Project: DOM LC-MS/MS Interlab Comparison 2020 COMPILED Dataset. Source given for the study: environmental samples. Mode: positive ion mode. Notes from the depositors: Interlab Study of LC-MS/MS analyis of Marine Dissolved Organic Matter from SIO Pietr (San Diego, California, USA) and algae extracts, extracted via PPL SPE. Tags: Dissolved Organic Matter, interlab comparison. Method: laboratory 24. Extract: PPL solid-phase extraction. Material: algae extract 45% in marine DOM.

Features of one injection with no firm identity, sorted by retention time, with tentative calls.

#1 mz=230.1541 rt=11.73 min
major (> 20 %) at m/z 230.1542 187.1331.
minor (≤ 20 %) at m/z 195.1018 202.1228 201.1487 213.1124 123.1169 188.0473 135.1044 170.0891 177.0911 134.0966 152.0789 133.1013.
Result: Tentative composition C15H20NO+.

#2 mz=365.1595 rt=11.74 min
major (> 20 %) at m/z 333.1462 347.1135 319.1161 333.1082 347.1517 329.1370 273.1117 [C16H17O4+ (loss of C3H8O3)] 287.0904 231.1020 [C14H15O3+ (loss of C5H10O4)] 301.1044 215.1069 [C14H15O2+ (loss of C5H10O5)] 301.1423 287.1271 [C17H19O4+ (loss of C2H6O3)] 259.0966 [C15H15O4+ (loss of C4H10O3)].
Result: Likely formula C19H24O7 ([M+H]+, ion C19H25O7+). Estimated probability 0.95.

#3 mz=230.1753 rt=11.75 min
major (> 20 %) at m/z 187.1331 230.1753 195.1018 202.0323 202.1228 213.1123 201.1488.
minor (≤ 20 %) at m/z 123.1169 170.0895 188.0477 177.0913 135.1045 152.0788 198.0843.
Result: Tentative composition C12H24NO3+. The call may need more than this one scan.

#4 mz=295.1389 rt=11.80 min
major (> 20 %) at m/z 117.0547 [C5H9O3+ (loss of C7H14O5)].
minor (≤ 20 %) at m/z 217.0610 59.0494 [C3H7O+] 277.0825 277.1059 249.1123 189.0911 217.0864 231.1017 203.1070 175.0756 [C11H11O2+ (loss of CH12O6)] 235.0966 263.1043 245.0559.
Result: Likely formula C12H22O8 ([M+H]+, ion C12H23O8+). Estimated probability 0.86.
Chance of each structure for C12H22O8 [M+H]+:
COC(=O)COCCOCCOCCOCC(=O)OC, p=13%
COCC(=O)OCCOCCOCCOC(=O)COC, p=8%
not listed, p=79%

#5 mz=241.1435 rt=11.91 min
major (> 20 %) at m/z 181.0860 [C10H13O3+ (loss of C3H8O)] 99.0441 [C5H7O2+ (loss of C8H14O2)] 125.0962 [C8H13O+ (loss of C5H8O3)] 139.0755 [C8H11O2+ (loss of C5H10O2)] 107.0856 [C8H11+ (loss of C5H10O4)] 209.0810 163.0754 [C10H11O2+ (loss of C3H10O2)].
minor (≤ 20 %) at m/z 167.0704 [C9H11O3+ (loss of C4H10O)] 223.0968 195.1018 [C11H15O3+ (loss of C2H6O)] 135.0805 [C9H11O+ (loss of C4H10O3)] 149.0599 241.1441 [precursor] 205.1698.
Result: Likely formula C13H20O4 ([M+H]+, ion C13H21O4+). Estimated probability 0.83.

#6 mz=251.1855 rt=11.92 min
major (> 20 %) at m/z 59.0494 [C3H7O+ (loss of C9H20O4)] 117.0911 [C6H13O2+ (loss of C6H14O3)].
minor (≤ 20 %) at m/z 191.0704 205.0865 163.0755 233.1172 191.1067 251.1855 [precursor] 121.1013 [C9H13+ (loss of C3H14O5)] 177.0912 233.0814 205.1227 209.0809 219.0766.
Result: [M+H]+ of C12H26O5; best candidate, uncertain: Tetrapropylene glycol, CC(O)COC(C)COC(C)COC(C)CO. Estimated probability 0.69.
Chance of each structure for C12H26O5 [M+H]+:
Tetrapropylene glycol, CC(O)COC(C)COC(C)COC(C)CO, p=69%
not listed, p=31%

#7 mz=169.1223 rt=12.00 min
major (> 20 %) at m/z 137.0598 109.0649 [C7H9O+ (loss of C3H8O)].
minor (≤ 20 %) at m/z 127.1118 [C8H15O+ (loss of C2H2O)] 109.0285 111.0805 [C7H11O+ (loss of C3H6O)] 81.0700 [C6H9+ (loss of C4H8O2)] 109.1012 [C8H13+ (loss of C2H4O2)] 169.1224 [precursor] 107.0856 [C8H11+ (loss of C2H6O2)] 151.1118 [C10H15O+ (loss of H2O)] 123.1168 [C9H15+ (loss of CH2O2)] 93.0700 123.0805.
Result: Composition C10H17O2+; not identified further. Another ion of the same compound would help confirm this. Estimated probability 0.98.

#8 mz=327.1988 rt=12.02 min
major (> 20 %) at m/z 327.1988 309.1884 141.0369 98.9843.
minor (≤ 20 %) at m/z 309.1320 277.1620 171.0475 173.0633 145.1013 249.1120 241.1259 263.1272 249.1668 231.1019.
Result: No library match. Formula: undetermined. Precursor loses H2O to 309.1884.

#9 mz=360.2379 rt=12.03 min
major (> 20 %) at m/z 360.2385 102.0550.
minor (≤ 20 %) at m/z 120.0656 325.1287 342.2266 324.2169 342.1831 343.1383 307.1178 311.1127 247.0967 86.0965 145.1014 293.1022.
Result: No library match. Formula: undetermined. Precursor loses H2O to 342.2266, 2 H2O to 324.2169. Small ions: 145.1014 C11H13+, 120.0656 C4H10NO3+, 102.0550 C4H8NO2+, 86.0965 C5H12N+.

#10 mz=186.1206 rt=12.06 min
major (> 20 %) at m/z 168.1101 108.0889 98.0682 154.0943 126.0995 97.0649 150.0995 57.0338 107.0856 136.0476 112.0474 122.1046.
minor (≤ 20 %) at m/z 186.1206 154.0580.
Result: Composition C10H17O3+; not identified further. The selected precursor is its M+1 isotope peak.

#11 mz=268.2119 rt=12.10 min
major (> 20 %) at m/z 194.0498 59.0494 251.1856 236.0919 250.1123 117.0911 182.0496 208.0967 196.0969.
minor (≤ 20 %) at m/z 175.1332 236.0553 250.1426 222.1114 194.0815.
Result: Likely formula C12H26O5 ([M+NH4]+, ion C12H30NO5+).

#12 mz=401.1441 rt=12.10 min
major (> 20 %) at m/z 305.1022 [C16H17O6+ (loss of C2H8O4)] 323.1122 [C16H19O7+ (loss of C2H6O3)] 351.1073 [C17H19O8+ (loss of CH6O2)] 337.1271 277.1078 [C15H17O5+ (loss of C3H8O5)] 263.0917 [C14H15O5+ (loss of C4H10O5)] 365.1211 291.0865 [C15H15O6+ (loss of C3H10O4)] 235.0968 [C13H15O4+ (loss of C5H10O6)] 245.0809 189.0914 [C12H13O2+] 333.0967 [C17H17O7+ (loss of CH8O3)] 259.0971 [C15H15O4+ (loss of C3H10O6)] 287.0921 [C16H15O5+ (loss of C2H10O5)].
Result: Likely formula C18H24O10 ([M+H]+, ion C18H25O10+). Estimated probability 0.87.

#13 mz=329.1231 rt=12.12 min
major (> 20 %) at m/z 98.9842 251.0921 [C13H15O5+ (loss of C2H6O3)] 311.1125 [C15H19O7+ (loss of H2O)] 233.0811 [C13H13O4+ (loss of C2H8O4)] 205.0865 [C12H13O3+ (loss of C3H8O5)] 279.0863 [C14H15O6+ (loss of CH6O2)] 265.1072 [C14H17O5+ (loss of CH2O2 + H2O)] 269.1018 [C13H17O6+ (loss of C2H4O2)] 297.0965 [C14H17O7+ (loss of CH4O)] 177.0912 [C11H13O2+ (loss of C4H8O6)] 293.1021 [C15H17O6+ (loss of 2 H2O)] 191.0704 [C11H11O3+ (loss of C4H10O5)] 283.1175 [C14H19O6+ (loss of CH2O2)] 163.0753 [C10H11O2+ (loss of C5H10O6)].
Result: Likely formula C15H20O8 ([M+H]+, ion C15H21O8+). Estimated probability 0.93.

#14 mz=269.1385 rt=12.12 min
major (> 20 %) at m/z 58.0654 223.9893 219.1018 [C13H15O3+ (loss of CH6O2)] 191.1067 [C12H15O2+ (loss of C2H6O3)] 191.0704 [C11H11O3+ (loss of C3H10O2)] 251.0919 209.0811 [C11H13O4+ (loss of C3H8O)] 251.1277 [C14H19O4+ (loss of H2O)] 177.0911 [C11H13O2+ (loss of C3H8O3)] 163.0754 [C10H11O2+ (loss of C4H10O3)] 209.1174 [C12H17O3+ (loss of C2H4O2)] 237.0760.
minor (≤ 20 %) at m/z 177.0547 237.1125 [C13H17O4+ (loss of CH4O)].
Result: Tentative composition C14H21O5+. The call may need more than this one scan. Estimated probability 0.57.

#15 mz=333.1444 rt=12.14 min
major (> 20 %) at m/z 333.1445 [precursor] 301.1193 [C16H17N2O4+ (loss of CH4O)] 283.1080 [C16H15N2O3+ (loss of CH6O2)] 287.1266 315.1232 241.0976 [C14H13N2O2+ (loss of C3H8O3)] 227.1068 [C15H15O2+ (loss of C2H6N2O3)] 213.0910 [C14H13O2+ (loss of C3H8N2O3)] 255.1000.
minor (≤ 20 %) at m/z 241.1220 [C16H17O2+ (loss of CH4N2O3)] 269.1169 185.0964 [C13H13O+ (loss of C4H8N2O4)] 273.1093 245.1174 [C15H17O3+ (loss of C2H4N2O2)].
Result: Tentative composition C17H21N2O5+. The call may need more than this one scan. Estimated probability 0.63.

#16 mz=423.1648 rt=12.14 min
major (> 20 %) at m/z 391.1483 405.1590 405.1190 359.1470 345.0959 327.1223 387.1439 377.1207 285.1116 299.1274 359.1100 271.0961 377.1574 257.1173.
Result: Likely formula C21H26O9 ([M+H]+, ion C21H27O9+).

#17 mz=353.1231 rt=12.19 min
major (> 20 %) at m/z 335.1112 307.1169 [C16H19O6+ (loss of CH2O2)] 335.1464 353.1232 [precursor] 247.0965 [C14H15O4+ (loss of C3H6O4)] 275.0907 [C15H15O5+ (loss of C2H6O3)] 289.1057 317.1384 201.0911 [C13H13O2+ (loss of C4H8O6)] 289.1434 229.0863 [C14H13O3+ (loss of C3H8O5)] 261.1113 321.1480 317.1024 [C17H17O6+ (loss of 2 H2O)].
Result: Composition C17H21O8+; not identified further. Estimated probability 0.91.

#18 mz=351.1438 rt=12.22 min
major (> 20 %) at m/z 333.1307 319.1314 287.1276 [C17H19O4+ (loss of CH2O2 + H2O)] 305.1373 245.1169 [C15H17O3+ (loss of C3H6O4)] 273.1111 305.1011 315.1222 [C18H19O5+ (loss of 2 H2O)] 231.1018 [C14H15O3+ (loss of C4H8O4)] 227.1068 [C15H15O2+ (loss of C3H8O5)] 259.0959 [C15H15O4+ (loss of C3H8O3)] 259.1324 [C16H19O3+ (loss of C2H4O4)] 333.0955 291.1229 [C16H19O5+ (loss of C2H4O2)].
Result: Likely formula C18H22O7 ([M+H]+, ion C18H23O7+). Estimated probability 0.96.

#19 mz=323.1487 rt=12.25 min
major (> 20 %) at m/z 291.1350 305.1360 277.1067 [C15H17O5+ (loss of C2H6O)] 217.0862 [C13H13O3+ (loss of C4H10O3)] 231.1018 [C14H15O3+ (loss of C3H8O3)] 245.1173 [C15H17O3+ (loss of C2H6O3)] 305.0995 245.0809 [C14H13O4+ (loss of C3H10O2)] 189.0912 [C12H13O2+ (loss of C5H10O4)] 263.0912 [C14H15O5+ (loss of C3H8O)] 217.1224 [C14H17O2+ (loss of C3H6O4)] 259.1325 [C16H19O3+ (loss of CH2O2 + H2O)] 287.1274 [C17H19O4+ (loss of 2 H2O)] 203.1068 [C13H15O2+ (loss of C4H8O4)].
Result: Likely formula C17H22O6 ([M+H]+, ion C17H23O6+). Estimated probability 0.76.
Chance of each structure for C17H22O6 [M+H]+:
Tetraneurin A, C=C1C(=O)OC2C1CCC(COC(C)=O)C1(O)CCC(=O)C21C, p=16%
not listed, p=84%

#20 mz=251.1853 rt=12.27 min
major (> 20 %) at m/z 59.0494 [C3H7O+ (loss of C9H20O4)] 117.0911 [C6H13O2+ (loss of C6H14O3)].
minor (≤ 20 %) at m/z 251.1863 [precursor] 175.1334 [C9H19O3+ (loss of C3H8O2)] 57.0338 [C3H5O+ (loss of C9H22O4)] 191.0703.
Result: Tentatively Tetrapropylene glycol, CC(O)COC(C)COC(C)COC(C)CO or a related isomer (C12H26O5, [M+H]+). Estimated probability 0.50.
Chance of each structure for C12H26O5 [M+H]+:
Tetrapropylene glycol, CC(O)COC(C)COC(C)COC(C)CO, p=26%
CC(O)COCC(C)OC(C)COCC(C)O, p=11%
not listed, p=63%

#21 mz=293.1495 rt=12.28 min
major (> 20 %) at m/z 180.1020 [C10H14NO2+ (loss of C5H7NO2)] 86.0965 [C5H12N+] 120.0809 [C8H10N+ (loss of C7H11NO4)].
minor (≤ 20 %) at m/z 293.1526 [precursor] 163.0753 [C10H11O2+ (loss of C5H10N2O2)] 275.1259 248.1283 196.0969 233.1653 233.0813 187.1117.
Result: Likely formula C15H20N2O4 ([M+H]+, ion C15H21N2O4+). Likely class: Carboxylic acids and derivatives. Estimated probability 0.85.

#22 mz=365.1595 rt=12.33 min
major (> 20 %) at m/z 347.1499 [C19H23O6+ (loss of H2O)] 333.1469 347.1134 301.1428 [C18H21O4+ (loss of CH2O2 + H2O)] 319.1151 329.1379 [C19H21O5+ (loss of 2 H2O)] 287.1266 287.0895 273.1107 231.1019 [C14H15O3+ (loss of C5H10O4)] 164.0707 245.1170 [C15H17O3+ (loss of C4H8O4)] 319.1548 [C18H23O5+ (loss of CH2O2)] 241.1223 [C16H17O2+ (loss of C3H8O5)].
Result: Likely formula C19H24O7 ([M+H]+, ion C19H25O7+). Estimated probability 0.90.

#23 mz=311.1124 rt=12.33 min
major (> 20 %) at m/z 311.1113 [precursor] 233.0810 [C13H13O4+ (loss of C2H6O3)] 205.0862 [C12H13O3+ (loss of C3H6O4)] 293.1372 293.1015 [C15H17O6+ (loss of H2O)] 219.1020 [C13H15O3+ (loss of C2H4O4)] 279.0851 233.1175 [C14H17O3+ (loss of CH2O4)] 191.0705 [C11H11O3+ (loss of C4H8O4)] 265.1071 [C14H17O5+ (loss of CH2O2)] 251.0913 [C13H15O5+ (loss of C2H4O2)] 177.0911 [C11H13O2+ (loss of C4H6O5)] 275.1281 247.0967 [C14H15O4+ (loss of CH2O2 + H2O)].
Result: Likely formula C15H18O7 ([M+H]+, ion C15H19O7+). Estimated probability 0.75.

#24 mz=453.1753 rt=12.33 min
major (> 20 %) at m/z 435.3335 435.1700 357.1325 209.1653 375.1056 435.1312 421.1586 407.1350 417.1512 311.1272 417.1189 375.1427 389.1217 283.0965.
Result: Likely formula C22H28O10 ([M+H]+, ion C22H29O10+).

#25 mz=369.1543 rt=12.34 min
major (> 20 %) at m/z 351.1417 291.0857 [C15H15O6+ (loss of C3H10O2)] 273.1119 [C16H17O4+ (loss of C2H8O4)] 305.1370 333.1327 [C18H21O6+ (loss of 2 H2O)] 291.1213 351.1060 319.1180 [C17H19O6+ (loss of CH6O2)] 277.1060 231.1017 [C14H15O3+ (loss of C4H10O5)] 217.0862 [C13H13O3+ (loss of C5H12O5)] 323.1113 227.1066 [C15H15O2+ (loss of C3H10O6)] 309.0953.
Result: Likely formula C18H24O8 ([M+H]+, ion C18H25O8+). Estimated probability 0.89.

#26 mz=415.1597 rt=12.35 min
major (> 20 %) at m/z 319.1174 [C17H19O6+ (loss of C2H8O4)] 305.1018 [C16H17O6+ (loss of C3H10O4)] 273.1121 [C16H17O4+ (loss of C3H10O6)] 337.1260 291.1230 [C16H19O5+ (loss of C3H8O5)] 351.1424 259.0965 347.1124 [C18H19O7+ (loss of CH8O3)] 337.0912 [C16H17O8+ (loss of C3H10O2)] 231.1016 [C14H15O3+ (loss of C5H12O7)] 379.1385 [C19H23O8+ (loss of 2 H2O)] 365.1230 [C18H21O8+ (loss of CH6O2)] 291.0866 219.1018 [C13H15O3+ (loss of C6H12O7)].
Result: Likely formula C19H26O10 ([M+H]+, ion C19H27O10+). Estimated probability 0.80.

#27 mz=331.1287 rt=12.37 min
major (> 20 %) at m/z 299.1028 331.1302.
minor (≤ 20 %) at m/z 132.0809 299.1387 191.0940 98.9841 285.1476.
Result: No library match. Ranked ion formulas (unconfirmed): C17H19N2O5+ (score 0.58, explains 76%). The first would be C17H18N2O5 as [M+H]+. Under C17H19N2O5+: main product ions: 299.1028 C16H15N2O4+, 132.0809 C9H10N+. Precursor loses CH4O to 299.1028.

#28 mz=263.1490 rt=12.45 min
major (> 20 %) at m/z 213.1122 [C11H17O4+ (loss of CH6O2)] 195.1017 [C11H15O3+ (loss of CH8O3)] 135.0806 [C9H11O+ (loss of C3H12O5)] 169.0861 [C9H13O3+ (loss of C3H10O3)] 203.1069 203.0704 217.1228 153.0911 [C9H13O2+ (loss of C3H10O4)].
minor (≤ 20 %) at m/z 189.0911 175.0754 [C11H11O2+ (loss of CH12O4)] 107.0857 [C8H11+ (loss of C4H12O6)] 245.1165 217.0862 163.0755 [C10H11O2+ (loss of C2H12O4)].
Result: Likely formula C12H22O6 ([M+H]+, ion C12H23O6+). Estimated probability 0.84.

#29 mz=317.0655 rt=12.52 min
major (> 20 %) at m/z 317.0656 [precursor] 302.0422 [C15H10O7+•].
minor (≤ 20 %) at m/z 271.1322 257.1174 257.0807 239.0917 229.1222 193.0862 299.1255 179.0706 243.1015 221.0812 197.0962 215.1068.
Result: Tentative composition C16H13O7+. Estimated probability 0.85.
